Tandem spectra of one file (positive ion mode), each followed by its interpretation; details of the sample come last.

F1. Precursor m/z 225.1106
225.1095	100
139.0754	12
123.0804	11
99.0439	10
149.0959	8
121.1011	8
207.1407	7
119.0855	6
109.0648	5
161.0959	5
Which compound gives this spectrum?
Neutral losses: CH2O2 + H2O to 161.0959. Candidate ion formulas, none certain: C12H17O4+ (94% of fragment height). The first would be C12H16O4 as [M+H]+. Under C12H17O4+: fragments: 161.0959 C11H13O+, 149.0959 C10H13O+, 139.0754 C8H11O2+, 121.1011 C9H13+, 119.0855 C9H11+, 109.0648 C7H9O+, 99.0439 C5H7O2+. It comes off at 122 s.

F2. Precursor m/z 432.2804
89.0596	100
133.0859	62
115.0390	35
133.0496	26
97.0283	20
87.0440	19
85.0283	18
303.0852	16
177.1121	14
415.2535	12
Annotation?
[M+NH4]+ of C18H38O10; best candidate, uncertain: Nonaethylene glycol, OCCOCCOCCOCCOCCOCCOCCOCCOCCO. Class: Organooxygen compounds. It comes off at 126 s.
Annotated peaks: 85.0283 = C4H5O2+; 87.0440 = C4H7O2+; 89.0596 = C4H9O2+; 97.0283 = C5H5O2+; 115.0390 = C5H7O3+; 133.0496 = C5H9O4+; 133.0859 = C6H13O3+; 177.1121 = C8H17O4+; 415.2535 = C18H39O10+ (NH3 lost)
Structure candidates for C18H38O10 [M+NH4]+, most likely first: Nonaethylene glycol, OCCOCCOCCOCCOCCOCCOCCOCCOCCO (0.69); not listed (0.31)

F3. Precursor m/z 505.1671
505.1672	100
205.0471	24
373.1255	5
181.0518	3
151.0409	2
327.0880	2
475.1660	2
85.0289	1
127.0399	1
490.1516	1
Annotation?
Ion C23H30NaO11+, likely [M+Na]+ of C23H30O11; structure open. It comes off at 120 s.
Annotated peaks: 85.0289 = C4H5O2+; 127.0399 = C6H7O3+; 205.0471 = C9H10NaO4+; 327.0880 = C9H20NaO11+; 373.1255 = C18H22NaO7+; 505.1672 = precursor

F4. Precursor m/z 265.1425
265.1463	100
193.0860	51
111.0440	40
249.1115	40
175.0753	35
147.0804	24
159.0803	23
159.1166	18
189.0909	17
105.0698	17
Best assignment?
Candidate ion formulas, none certain: C15H21O4+ (100% of fragment height). Under C15H21O4+: assigned ions: 249.1115 C14H17O4+, 193.0860 C11H13O3+, 189.0909 C12H13O2+, 175.0753 C11H11O2+, 159.1166 C12H15+, 159.0803 C11H11O+, 147.0804 C10H11O+, 111.0440 C6H7O2+, 105.0698 C8H9+. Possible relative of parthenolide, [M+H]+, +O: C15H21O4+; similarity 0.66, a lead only. It comes off at 119 s.

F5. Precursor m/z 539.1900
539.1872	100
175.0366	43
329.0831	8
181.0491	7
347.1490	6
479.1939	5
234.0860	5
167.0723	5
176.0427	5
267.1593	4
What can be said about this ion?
Ion C27H32NaO10+, likely [M+Na]+ of C27H32O10; structure open. Another ion of the same compound would help confirm this. It comes off at 126 s.
Annotated peaks: 175.0366 = C8H8NaO3+; 181.0491 = C9H9O4+; 234.0860 = C11H15NaO4+•; 267.1593 = C15H23O4+; 329.0831 = C12H18NaO9+; 347.1490 = C19H23O6+; 479.1939 = C24H31O10+ (C3HNa lost); 539.1872 = precursor

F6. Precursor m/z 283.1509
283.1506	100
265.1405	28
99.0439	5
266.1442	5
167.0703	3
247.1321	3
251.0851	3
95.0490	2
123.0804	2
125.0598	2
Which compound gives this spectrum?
Ion C13H24NaO5+, likely [M+Na]+ of C13H24O5; structure open. It comes off at 120 s.
Annotated peaks: 95.0490 = C6H7O+; 99.0439 = C5H7O2+; 125.0598 = C7H9O2+; 265.1405 = C13H22NaO4+ (H2O lost); 283.1506 = precursor

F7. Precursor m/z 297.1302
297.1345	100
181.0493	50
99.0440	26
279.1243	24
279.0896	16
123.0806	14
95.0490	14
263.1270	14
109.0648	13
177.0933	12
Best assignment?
Ion formula probably C13H22NaO6+. Another ion of the same compound would help confirm this. It comes off at 122 s.

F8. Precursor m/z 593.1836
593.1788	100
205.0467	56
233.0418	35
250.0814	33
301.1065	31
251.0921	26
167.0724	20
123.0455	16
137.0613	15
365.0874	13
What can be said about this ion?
Ion C26H34NaO14+, likely [M+Na]+ of C26H34O14; structure open. This scan alone may not settle the call. It comes off at 128 s.
Annotated peaks: 205.0467 = C9H10NaO4+; 233.0418 = C10H10NaO5+; 250.0814 = C11H15NaO5+•; 251.0921 = C13H15O5+; 365.0874 = C17H17O9+; 593.1788 = precursor

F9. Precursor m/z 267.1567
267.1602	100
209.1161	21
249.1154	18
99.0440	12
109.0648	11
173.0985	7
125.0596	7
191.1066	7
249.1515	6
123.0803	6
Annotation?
Ion formula probably C15H23O4+. This scan alone may not settle the call. It comes off at 117 s.
Annotated peaks: 99.0440 = C5H7O2+; 109.0648 = C7H9O+; 125.0596 = C7H9O2+; 191.1066 = C12H15O2+ (C3H8O2 lost); 209.1161 = C12H17O3+ (C3H6O lost); 267.1602 = precursor

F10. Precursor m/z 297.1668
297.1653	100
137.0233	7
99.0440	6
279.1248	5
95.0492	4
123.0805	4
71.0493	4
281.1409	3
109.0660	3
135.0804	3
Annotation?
No confident match or formula. It comes off at 124 s.

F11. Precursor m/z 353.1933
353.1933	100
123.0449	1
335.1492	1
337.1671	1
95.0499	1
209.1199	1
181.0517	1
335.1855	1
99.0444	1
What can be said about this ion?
Ion formula probably C17H30NaO6+. This scan alone may not settle the call. It comes off at 125 s.

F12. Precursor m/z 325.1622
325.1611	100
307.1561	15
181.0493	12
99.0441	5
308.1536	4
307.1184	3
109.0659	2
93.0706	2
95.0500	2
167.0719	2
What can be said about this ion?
Fragments with one fitting formula: 109.0659 C7H9O+, 95.0500 C6H7O+, 93.0706 C7H9+. It comes off at 116 s.

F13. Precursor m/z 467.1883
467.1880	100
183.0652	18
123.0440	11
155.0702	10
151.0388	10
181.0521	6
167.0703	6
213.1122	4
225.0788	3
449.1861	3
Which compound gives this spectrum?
[M+Na]+ of C21H32O10; a weak lead is dihydrophaseic acid 4-O-glucoside, CC(C=CC1(O)C2(C)COC1(C)CC(OC1OC(CO)C(O)C(O)C1O)C2)=CC(=O)O or something close to it. Class: Prenol lipids. Another ion of the same compound would help confirm this. It comes off at 121 s.
Annotated peaks: 123.0440 = C7H7O2+; 151.0388 = C8H7O3+; 155.0702 = C8H11O3+; 167.0703 = C9H11O3+; 183.0652 = C9H11O4+; 213.1122 = C11H17O4+; 467.1880 = precursor

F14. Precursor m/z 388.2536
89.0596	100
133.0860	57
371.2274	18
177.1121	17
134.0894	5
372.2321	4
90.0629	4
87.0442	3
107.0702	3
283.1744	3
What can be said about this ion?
[M+NH4]+ of C16H34O9, probably Octaethylene glycol, OCCOCCOCCOCCOCCOCCOCCOCCO. Class: Organooxygen compounds. It comes off at 117 s.
Annotated peaks: 89.0596 = C4H9O2+ (*CCOCCO); 133.0860 = C6H13O3+ (*CCOCCOCCO); 177.1121 = C8H17O4+ (*CCOCCOCCOCCO); 371.2274 = C16H35O9+ (NH3 lost)
Structure candidates for C16H34O9 [M+NH4]+, most likely first: Octaethylene glycol, OCCOCCOCCOCCOCCOCCOCCOCCO (0.88); not listed (0.12)

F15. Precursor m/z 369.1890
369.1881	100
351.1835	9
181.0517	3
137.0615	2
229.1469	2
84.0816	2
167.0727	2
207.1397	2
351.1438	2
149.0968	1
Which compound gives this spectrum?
Fragments with one fitting formula: 149.0968 C10H13O+, 84.0816 C5H10N+. Possible markers: 84.0816 (lysine or pipecolate immonium). It comes off at 119 s.

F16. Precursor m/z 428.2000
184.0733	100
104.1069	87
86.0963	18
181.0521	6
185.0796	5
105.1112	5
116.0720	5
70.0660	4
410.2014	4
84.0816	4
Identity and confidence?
Likely the lipid LPC 9:1;O2 (C17H34NO9P, [M+H]+). It comes off at 126 s.
Annotated peaks: 70.0660 = C4H8N+; 84.0816 = C5H10N+; 86.0963 = C5H12N+; 104.1069 = C5H14NO+; 184.0733 = C5H15NO4P+

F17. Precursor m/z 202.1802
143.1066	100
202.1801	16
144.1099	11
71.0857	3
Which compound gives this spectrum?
[M]+ of C11H24NO2; best candidate, uncertain: Hexanoylcholine, CCCCCC(=O)OCC[N+](C)(C)C. Class: Organonitrogen compounds. It comes off at 124 s.
Annotated peaks: 143.1066 = C8H15O2+ (C3H9N lost); 202.1801 = precursor
Structure candidates for C11H24NO2 [M]+, most likely first: Hexanoylcholine, CCCCCC(=O)OCC[N+](C)(C)C (0.51); not listed (0.49)

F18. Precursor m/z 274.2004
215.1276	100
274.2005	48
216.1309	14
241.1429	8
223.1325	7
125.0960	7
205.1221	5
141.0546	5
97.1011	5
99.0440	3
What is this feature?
Ion C14H28NO4+, likely [M]+ of C14H28NO4; structure open. It comes off at 123 s.
Annotated peaks: 97.1011 = C7H13+; 141.0546 = C7H9O3+; 215.1276 = C11H19O4+ (C3H9N lost); 274.2005 = precursor
Structure candidates for C14H28NO4 [M]+, most likely first: 2-(8-carboxyoctanoyloxy)ethyl-trimethylazanium, C[N+](C)(C)CCOC(=O)CCCCCCCC(=O)O (in silico) (0.11); not listed (0.89)

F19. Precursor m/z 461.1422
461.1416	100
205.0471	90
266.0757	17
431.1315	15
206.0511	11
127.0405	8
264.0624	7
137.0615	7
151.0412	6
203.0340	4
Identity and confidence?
Ion C21H26NaO10+, likely [M+Na]+ of C21H26O10; structure open. It comes off at 118 s.
Annotated peaks: 203.0340 = C11H7O4+; 205.0471 = C9H10NaO4+; 266.0757 = C11H15NaO6+•; 431.1315 = C20H24NaO9+ (CH2O lost); 461.1416 = precursor
Structure candidates for C21H26O10 [M+Na]+, most likely first: COc1cc(C(O)C(CO)Oc2c(OC)cc(C(=O)C(O)CO)cc2OC)ccc1O (in silico) (0.11); not listed (0.89)

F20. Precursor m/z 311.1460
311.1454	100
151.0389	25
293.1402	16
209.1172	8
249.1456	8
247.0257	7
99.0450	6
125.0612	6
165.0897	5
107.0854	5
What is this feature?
Ion C14H24NaO6+, likely [M+Na]+ of C14H24O6; structure open. This scan alone may not settle the call. It comes off at 128 s.
Annotated peaks: 99.0450 = C5H7O2+; 107.0854 = C8H11+; 151.0389 = C8H7O3+; 209.1172 = C12H17O3+; 249.1456 = C13H22NaO3+ (CH2O3 lost); 311.1454 = precursor

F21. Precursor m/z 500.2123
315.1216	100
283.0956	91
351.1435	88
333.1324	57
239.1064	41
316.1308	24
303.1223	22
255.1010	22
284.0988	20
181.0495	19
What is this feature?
Ion C23H34NO11+, likely [M+NH4]+ of C23H30O11; structure open. It comes off at 120 s.
Annotated peaks: 181.0495 = C9H9O4+; 239.1064 = C16H15O2+; 255.1010 = C16H15O3+; 303.1223 = C17H19O5+; 316.1308 = C18H20O5+•; 333.1324 = C18H21O6+; 351.1435 = C18H23O7+

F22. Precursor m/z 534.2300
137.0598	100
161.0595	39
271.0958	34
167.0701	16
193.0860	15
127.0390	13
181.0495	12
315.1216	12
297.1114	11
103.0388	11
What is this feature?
Ion C27H36NO10+, likely [M+NH4]+ of C27H32O10; structure open. It comes off at 127 s.
Annotated peaks: 103.0388 = C4H7O3+; 127.0390 = C6H7O3+; 137.0598 = C8H9O2+; 161.0595 = C10H9O2+; 167.0701 = C9H11O3+; 181.0495 = C9H9O4+; 193.0860 = C11H13O3+; 271.0958 = C16H15O4+; 297.1114 = C18H17O4+; 315.1216 = C18H19O5+
Structure candidates for C27H32O10 [M+NH4]+, most likely first: COc1cc(C(O)C(CO)Oc2ccc(C(O)C(CO)c3ccc(O)c(OC)c3)cc2OC)ccc1O (0.18); not listed (0.82)

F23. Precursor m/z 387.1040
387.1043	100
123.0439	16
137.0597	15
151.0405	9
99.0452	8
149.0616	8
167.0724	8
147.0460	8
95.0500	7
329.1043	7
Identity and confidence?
Fragments with one fitting formula: 99.0452 C5H7O2+, 95.0500 C6H7O+. It comes off at 123 s.

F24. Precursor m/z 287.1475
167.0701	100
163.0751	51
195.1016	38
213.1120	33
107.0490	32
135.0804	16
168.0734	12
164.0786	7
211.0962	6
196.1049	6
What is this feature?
Ion C14H23O6+, likely [M+H]+ of C14H22O6; structure open. It comes off at 115 s.
Annotated peaks: 107.0490 = C7H7O+; 167.0701 = C9H11O3+; 195.1016 = C11H15O3+ (C3H8O3 lost); 211.0962 = C11H15O4+ (C3H8O2 lost); 213.1120 = C11H17O4+ (C3H6O2 lost)
Structure candidates for C14H22O6 [M+H]+, most likely first: COc1cc(CCCO)cc(OC)c1OC(CO)CO (0.14); not listed (0.86)

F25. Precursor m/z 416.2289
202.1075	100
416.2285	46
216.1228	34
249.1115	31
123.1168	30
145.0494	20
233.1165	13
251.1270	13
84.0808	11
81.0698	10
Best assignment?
Ion C20H34NO8+, likely [M+H]+ of C20H33NO8; structure open. This scan alone may not settle the call. It comes off at 122 s.
Annotated peaks: 81.0698 = C6H9+; 84.0808 = C5H10N+; 123.1168 = C9H15+; 145.0494 = C6H9O4+; 202.1075 = C9H16NO4+; 216.1228 = C10H18NO4+; 251.1270 = C14H19O4+; 416.2285 = precursor

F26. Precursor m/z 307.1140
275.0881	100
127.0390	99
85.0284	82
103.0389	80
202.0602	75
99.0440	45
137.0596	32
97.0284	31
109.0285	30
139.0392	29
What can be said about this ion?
Neutral losses: CH4O to 275.0881. Fragments with one fitting formula: 103.0389 C4H7O3+, 85.0284 C4H5O2+. It comes off at 118 s.

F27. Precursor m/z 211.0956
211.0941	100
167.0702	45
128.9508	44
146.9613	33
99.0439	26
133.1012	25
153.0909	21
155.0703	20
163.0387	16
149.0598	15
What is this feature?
Fragments with one fitting formula: 133.1012 C10H13+. It comes off at 129 s.

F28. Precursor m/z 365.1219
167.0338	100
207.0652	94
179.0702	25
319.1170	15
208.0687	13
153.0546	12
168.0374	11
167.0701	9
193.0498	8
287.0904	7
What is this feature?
Ion formula probably C18H21O8+. It comes off at 121 s.
Annotated peaks: 153.0546 = C8H9O3+; 167.0338 = C8H7O4+; 167.0701 = C9H11O3+; 179.0702 = C10H11O3+; 193.0498 = C10H9O4+; 207.0652 = C11H11O4+; 287.0904 = C16H15O5+ (C2H6O3 lost); 319.1170 = C17H19O6+ (CH2O2 lost)

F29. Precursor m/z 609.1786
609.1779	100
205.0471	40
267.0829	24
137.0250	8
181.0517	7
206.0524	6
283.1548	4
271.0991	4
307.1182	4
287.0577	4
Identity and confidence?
Ion C26H34NaO15+, likely [M+Na]+ of C26H34O15; structure open. It comes off at 117 s.
Annotated peaks: 205.0471 = C9H10NaO4+; 267.0829 = C11H16NaO6+; 283.1548 = C15H23O5+; 307.1182 = C16H19O6+; 609.1779 = precursor
Structure candidates for C26H34O15 [M+Na]+, most likely first: COc1cc(C(=O)OCC2OC(Oc3c(OC)cc(C(O)C(O)CO)cc3OC)C(O)C(O)C2O)cc(OC)c1O (in silico) (0.12); COc1cc(C(=O)OCC2OC(OC(CO)C(O)c3cc(OC)c(O)c(OC)c3)C(O)C(O)C2O)cc(OC)c1O (0.04); not listed (0.84)

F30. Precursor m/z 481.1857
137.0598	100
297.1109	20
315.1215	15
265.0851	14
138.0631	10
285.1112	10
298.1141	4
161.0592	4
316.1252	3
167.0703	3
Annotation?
Ion formula probably C27H29O8+. It comes off at 126 s.
Annotated peaks: 137.0598 = C8H9O2+; 265.0851 = C17H13O3+; 285.1112 = C17H17O4+; 297.1109 = C18H17O4+; 315.1215 = C18H19O5+

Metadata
Sample origin: Homo sapiens
Mass spectrometer: Q Exactive
Preparation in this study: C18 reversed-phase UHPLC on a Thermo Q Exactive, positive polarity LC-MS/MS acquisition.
Method: C18 RP-UHPLC, positive mode, Q Exactive
Material: feces
Study: ONR HumanStudy
